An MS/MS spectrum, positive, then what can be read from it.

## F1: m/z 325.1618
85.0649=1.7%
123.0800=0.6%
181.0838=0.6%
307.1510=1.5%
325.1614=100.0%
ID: Ion C15H26NaO6+, likely [M+Na]+ of C15H26O6; structure open. Estimated probability 0.82. Observed at 1.3 min.
Peak formulas, by exact mass: m/z 85.0649 C5H9O+; m/z 181.0838 C8H14NaO3+; m/z 307.1510 C15H24NaO5+; m/z 325.1614 precursor

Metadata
Species: Homo sapiens
MS platform: Q Exactive
Time: day 5
Method: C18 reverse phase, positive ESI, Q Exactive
Extract: ethanol-water (9:1)
Material: arm skin swab
